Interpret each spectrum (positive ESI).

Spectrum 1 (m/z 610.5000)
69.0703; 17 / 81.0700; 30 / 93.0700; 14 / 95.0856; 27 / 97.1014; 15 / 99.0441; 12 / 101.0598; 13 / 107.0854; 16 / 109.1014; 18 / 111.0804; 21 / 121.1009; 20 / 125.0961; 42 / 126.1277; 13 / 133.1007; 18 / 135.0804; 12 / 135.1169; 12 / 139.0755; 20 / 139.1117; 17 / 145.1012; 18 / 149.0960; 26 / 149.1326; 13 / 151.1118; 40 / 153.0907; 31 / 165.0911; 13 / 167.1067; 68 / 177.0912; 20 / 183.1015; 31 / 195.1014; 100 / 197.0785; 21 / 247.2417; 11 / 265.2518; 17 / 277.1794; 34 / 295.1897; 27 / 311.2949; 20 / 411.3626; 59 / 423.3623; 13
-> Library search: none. No confident formula. Fragments with one fitting formula: 149.1326 C11H17+, 145.1012 C11H13+, 135.1169 C10H15+, 126.1277 C8H16N+, 109.1014 C8H13+, 107.0854 C8H11+, 97.1014 C7H13+, 95.0856 C7H11+, 93.0700 C7H9+, 81.0700 C6H9+, 69.0703 C5H9+. It comes off at 405 s.

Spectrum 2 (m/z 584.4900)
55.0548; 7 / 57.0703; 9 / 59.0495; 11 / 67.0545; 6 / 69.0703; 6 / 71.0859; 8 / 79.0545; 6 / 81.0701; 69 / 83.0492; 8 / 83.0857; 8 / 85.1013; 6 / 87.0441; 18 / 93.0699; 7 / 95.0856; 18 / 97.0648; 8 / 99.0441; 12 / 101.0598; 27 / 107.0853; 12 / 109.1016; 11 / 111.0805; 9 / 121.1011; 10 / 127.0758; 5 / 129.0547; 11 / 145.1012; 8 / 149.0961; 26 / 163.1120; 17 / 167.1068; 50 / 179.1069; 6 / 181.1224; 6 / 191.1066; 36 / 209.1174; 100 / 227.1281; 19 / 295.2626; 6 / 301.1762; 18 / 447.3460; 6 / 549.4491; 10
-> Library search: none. Formula candidates: C34H66NO6+, score 0.50. Top candidate: [M+NH4]+ of C34H62O6. Assuming C34H66NO6+: main product ions: 549.4491 C34H61O5+, 295.2626 C19H35O2+, 227.1281 C12H19O4+, 209.1174 C12H17O3+, 191.1066 C12H15O2+, 181.1224 C11H17O2+, 179.1069 C11H15O2+, 167.1068 C10H15O2+, 163.1120 C11H15O+, 149.0961 C10H13O+, 145.1012 C11H13+, 129.0547 C6H9O3+, 127.0758 C7H11O2+, 111.0805 C7H11O+, 109.1016 C8H13+, 107.0853 C8H11+, 101.0598 C5H9O2+, 99.0441 C5H7O2+, 97.0648 C6H9O+, 95.0856 C7H11+, 93.0699 C7H9+, 87.0441 C4H7O2+, 85.1013 C6H13+, 83.0857 C6H11+, 83.0492 C5H7O+, 81.0701 C6H9+, 79.0545 C6H7+, 71.0859 C5H11+, 69.0703 C5H9+, 67.0545 C5H7+, 59.0495 C3H7O+, 57.0703 C4H9+, 55.0548 C4H7+. It comes off at 405 s.

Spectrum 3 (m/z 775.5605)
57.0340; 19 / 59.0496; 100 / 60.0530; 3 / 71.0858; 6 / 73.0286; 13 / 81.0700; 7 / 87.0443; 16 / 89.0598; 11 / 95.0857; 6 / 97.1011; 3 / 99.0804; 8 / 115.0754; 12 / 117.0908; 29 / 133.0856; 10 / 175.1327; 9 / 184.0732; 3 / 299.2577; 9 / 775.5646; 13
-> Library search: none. No confident formula. Fragments with one fitting formula: 95.0857 C7H11+, 89.0598 C4H9O2+, 87.0443 C4H7O2+, 81.0700 C6H9+, 73.0286 C3H5O2+, 71.0858 C5H11+, 59.0496 C3H7O+, 57.0340 C3H5O+. It comes off at 406 s.

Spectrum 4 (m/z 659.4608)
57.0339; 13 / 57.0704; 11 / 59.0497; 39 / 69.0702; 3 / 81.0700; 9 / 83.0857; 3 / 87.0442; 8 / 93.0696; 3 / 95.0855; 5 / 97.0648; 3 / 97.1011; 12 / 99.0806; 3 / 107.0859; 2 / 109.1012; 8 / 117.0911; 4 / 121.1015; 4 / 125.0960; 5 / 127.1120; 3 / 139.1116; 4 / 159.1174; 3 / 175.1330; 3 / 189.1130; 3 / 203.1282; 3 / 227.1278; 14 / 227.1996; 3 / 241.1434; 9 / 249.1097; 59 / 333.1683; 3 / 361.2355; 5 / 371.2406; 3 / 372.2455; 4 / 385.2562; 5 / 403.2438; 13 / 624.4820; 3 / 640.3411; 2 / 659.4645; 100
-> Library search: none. No confident formula. Fragments with one fitting formula: 109.1012 C8H13+, 97.1011 C7H13+, 95.0855 C7H11+, 93.0696 C7H9+, 87.0442 C4H7O2+, 83.0857 C6H11+, 81.0700 C6H9+, 69.0702 C5H9+, 59.0497 C3H7O+, 57.0704 C4H9+, 57.0339 C3H5O+. It comes off at 409 s.

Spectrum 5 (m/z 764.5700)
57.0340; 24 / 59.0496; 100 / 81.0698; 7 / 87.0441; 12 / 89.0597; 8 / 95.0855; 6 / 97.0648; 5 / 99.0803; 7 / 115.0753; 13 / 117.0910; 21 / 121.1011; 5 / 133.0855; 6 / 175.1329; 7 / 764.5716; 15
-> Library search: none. No confident formula. Fragments with one fitting formula: 95.0855 C7H11+, 89.0597 C4H9O2+, 87.0441 C4H7O2+, 81.0698 C6H9+, 59.0496 C3H7O+, 57.0340 C3H5O+. It comes off at 409 s.

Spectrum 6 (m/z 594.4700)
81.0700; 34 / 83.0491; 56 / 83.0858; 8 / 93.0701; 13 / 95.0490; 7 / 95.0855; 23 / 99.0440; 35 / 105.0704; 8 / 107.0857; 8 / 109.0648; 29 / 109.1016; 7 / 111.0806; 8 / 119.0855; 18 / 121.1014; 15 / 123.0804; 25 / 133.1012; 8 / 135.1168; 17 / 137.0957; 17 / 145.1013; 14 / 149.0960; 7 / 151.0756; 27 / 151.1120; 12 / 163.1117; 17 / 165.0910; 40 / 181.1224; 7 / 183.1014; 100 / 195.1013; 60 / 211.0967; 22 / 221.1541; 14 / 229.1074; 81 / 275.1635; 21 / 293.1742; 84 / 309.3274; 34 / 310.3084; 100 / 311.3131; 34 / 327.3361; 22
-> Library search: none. No confident formula. Fragments with one fitting formula: 151.1120 C10H15O+, 145.1013 C11H13+, 135.1168 C10H15+, 119.0855 C9H11+, 111.0806 C7H11O+, 109.1016 C8H13+, 107.0857 C8H11+, 105.0704 C8H9+, 95.0855 C7H11+, 93.0701 C7H9+, 83.0858 C6H11+, 81.0700 C6H9+. It comes off at 410 s.

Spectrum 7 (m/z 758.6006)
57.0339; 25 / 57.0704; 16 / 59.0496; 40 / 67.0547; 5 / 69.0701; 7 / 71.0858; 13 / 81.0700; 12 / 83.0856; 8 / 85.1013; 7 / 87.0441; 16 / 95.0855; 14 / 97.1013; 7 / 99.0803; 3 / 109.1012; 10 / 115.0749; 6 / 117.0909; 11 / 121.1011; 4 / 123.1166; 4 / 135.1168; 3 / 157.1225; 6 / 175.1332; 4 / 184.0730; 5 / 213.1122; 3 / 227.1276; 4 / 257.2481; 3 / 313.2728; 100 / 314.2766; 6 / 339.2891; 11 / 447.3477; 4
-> Tentative composition C43H85NO7P+. Confidence 0.61. It comes off at 410 s.
Assigned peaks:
  57.0339 = C3H5O+
  57.0704 = C4H9+
  59.0496 = C3H7O+
  67.0547 = C5H7+
  69.0701 = C5H9+
  71.0858 = C5H11+
  81.0700 = C6H9+
  83.0856 = C6H11+
  85.1013 = C6H13+
  87.0441 = C4H7O2+
  95.0855 = C7H11+
  97.1013 = C7H13+
  109.1012 = C8H13+
  115.0749 = C6H11O2+
  117.0909 = C6H13O2+
  123.1166 = C9H15+
  157.1225 = C9H17O2+
  175.1332 = C9H19O3+
  184.0730 = C5H15NO4P+
  313.2728 = C19H37O3+
  339.2891 = C21H39O3+

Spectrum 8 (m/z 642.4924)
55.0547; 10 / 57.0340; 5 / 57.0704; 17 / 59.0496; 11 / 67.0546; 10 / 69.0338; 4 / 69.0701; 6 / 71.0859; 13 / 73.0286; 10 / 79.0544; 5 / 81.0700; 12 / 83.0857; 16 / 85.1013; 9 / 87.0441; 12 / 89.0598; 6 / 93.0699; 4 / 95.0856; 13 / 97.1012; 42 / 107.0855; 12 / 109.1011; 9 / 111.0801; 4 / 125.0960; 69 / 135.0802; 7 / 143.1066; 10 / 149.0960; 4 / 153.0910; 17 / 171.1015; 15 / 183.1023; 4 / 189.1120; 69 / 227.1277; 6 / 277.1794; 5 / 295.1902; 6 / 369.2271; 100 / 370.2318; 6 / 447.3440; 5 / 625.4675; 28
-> Ion C36H68NO8+, likely [M+NH4]+ of C36H64O8; structure open. This ion alone may not settle the call. Confidence 0.74. It comes off at 410 s.
Assigned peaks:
  55.0547 = C4H7+
  57.0340 = C3H5O+
  57.0704 = C4H9+
  59.0496 = C3H7O+
  67.0546 = C5H7+
  69.0701 = C5H9+
  71.0859 = C5H11+
  73.0286 = C3H5O2+
  79.0544 = C6H7+
  81.0700 = C6H9+
  83.0857 = C6H11+
  85.1013 = C6H13+
  87.0441 = C4H7O2+
  93.0699 = C7H9+
  95.0856 = C7H11+
  97.1012 = C7H13+
  107.0855 = C8H11+
  109.1011 = C8H13+
  135.0802 = C9H11O+
  143.1066 = C8H15O2+
  153.0910 = C9H13O2+
  171.1015 = C9H15O3+
  189.1120 = C9H17O4+
  227.1277 = C12H19O4+
  277.1794 = C17H25O3+
  295.1902 = C17H27O4+
  369.2271 = C20H33O6+
  625.4675 = C36H65O8+

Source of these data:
Organism: Homo sapiens
MS platform: Q Exactive
Study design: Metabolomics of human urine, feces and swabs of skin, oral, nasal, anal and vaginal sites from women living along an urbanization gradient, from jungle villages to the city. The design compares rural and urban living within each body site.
Method: C18 positive ESI, Q Exactive
Clinical group: healthy
Extract: ethanol-water (9:1)
Material: anal region
Title: Amerindians UrbanizationGradient
